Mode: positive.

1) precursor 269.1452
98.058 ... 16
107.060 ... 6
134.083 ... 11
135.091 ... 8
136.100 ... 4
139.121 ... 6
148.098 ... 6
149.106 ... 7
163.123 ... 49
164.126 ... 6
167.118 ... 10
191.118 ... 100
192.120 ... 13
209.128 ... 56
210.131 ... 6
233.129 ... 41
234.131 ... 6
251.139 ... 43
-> Tentative formulas, best first: C13H21N2O4+, score 0.09. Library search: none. Eluted at 101 s.

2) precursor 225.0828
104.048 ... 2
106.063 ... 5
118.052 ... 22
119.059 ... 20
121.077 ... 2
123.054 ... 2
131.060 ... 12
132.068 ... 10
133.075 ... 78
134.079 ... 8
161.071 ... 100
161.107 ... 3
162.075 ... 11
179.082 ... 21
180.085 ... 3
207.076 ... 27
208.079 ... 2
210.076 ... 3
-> Tentative formulas, best first: C11H11F2N2O+, score 0.43; C10H13N2O4+, score 0.11. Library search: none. Eluted at 128 s.

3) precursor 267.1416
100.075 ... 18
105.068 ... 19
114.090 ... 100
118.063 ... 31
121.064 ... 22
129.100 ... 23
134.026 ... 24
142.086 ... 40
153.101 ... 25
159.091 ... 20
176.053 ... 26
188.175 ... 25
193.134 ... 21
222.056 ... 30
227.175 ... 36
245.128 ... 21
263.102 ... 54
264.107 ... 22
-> No formula scored well. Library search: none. Eluted at 264 s.

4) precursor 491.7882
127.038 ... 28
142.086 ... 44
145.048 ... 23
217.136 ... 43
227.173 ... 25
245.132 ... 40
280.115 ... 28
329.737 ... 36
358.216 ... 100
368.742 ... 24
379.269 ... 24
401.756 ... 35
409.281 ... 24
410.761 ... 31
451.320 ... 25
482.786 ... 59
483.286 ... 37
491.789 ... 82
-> Mass differences fit C6H10O5 to 329.737. No formula scored well. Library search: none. Eluted at 289 s.

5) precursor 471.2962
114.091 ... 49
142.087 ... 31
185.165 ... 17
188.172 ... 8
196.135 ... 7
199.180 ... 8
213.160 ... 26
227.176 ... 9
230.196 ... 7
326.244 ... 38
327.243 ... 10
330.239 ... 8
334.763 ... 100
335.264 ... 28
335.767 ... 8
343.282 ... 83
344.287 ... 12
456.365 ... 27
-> No formula scored well. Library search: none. Eluted at 296 s.

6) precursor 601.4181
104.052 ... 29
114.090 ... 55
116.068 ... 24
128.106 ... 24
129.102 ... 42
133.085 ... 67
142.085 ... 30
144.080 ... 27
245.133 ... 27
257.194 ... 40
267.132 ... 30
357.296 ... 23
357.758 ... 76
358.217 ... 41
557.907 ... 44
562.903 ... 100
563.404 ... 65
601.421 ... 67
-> Fragments with one fitting formula: 116.068 C5H10NO2+. No formula scored well. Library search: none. Eluted at 317 s.

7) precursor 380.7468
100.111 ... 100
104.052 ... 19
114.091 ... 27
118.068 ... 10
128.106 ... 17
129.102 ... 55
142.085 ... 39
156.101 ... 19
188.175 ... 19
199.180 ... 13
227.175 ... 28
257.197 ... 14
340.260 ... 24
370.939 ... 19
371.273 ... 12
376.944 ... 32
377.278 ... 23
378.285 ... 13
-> Fragments with one fitting formula: 100.111 C6H14N+. No formula scored well. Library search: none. Eluted at 343 s.

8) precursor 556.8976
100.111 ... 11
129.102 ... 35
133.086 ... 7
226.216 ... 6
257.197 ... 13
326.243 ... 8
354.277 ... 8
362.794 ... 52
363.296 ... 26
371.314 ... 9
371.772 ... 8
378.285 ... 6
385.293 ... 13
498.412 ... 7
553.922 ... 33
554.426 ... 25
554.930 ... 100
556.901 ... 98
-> Fragments with one fitting formula: 100.111 C6H14N+. No formula scored well. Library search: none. Eluted at 349 s.

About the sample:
Organism: Photorhabdus or Xenorhabdus
MS platform: impact
Study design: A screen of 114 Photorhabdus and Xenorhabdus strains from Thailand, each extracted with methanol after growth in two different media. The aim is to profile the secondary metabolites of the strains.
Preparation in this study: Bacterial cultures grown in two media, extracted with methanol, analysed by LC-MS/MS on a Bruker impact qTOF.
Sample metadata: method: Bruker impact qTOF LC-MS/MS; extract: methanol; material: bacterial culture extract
Dataset: PhotoXeno Thai screen
Accession: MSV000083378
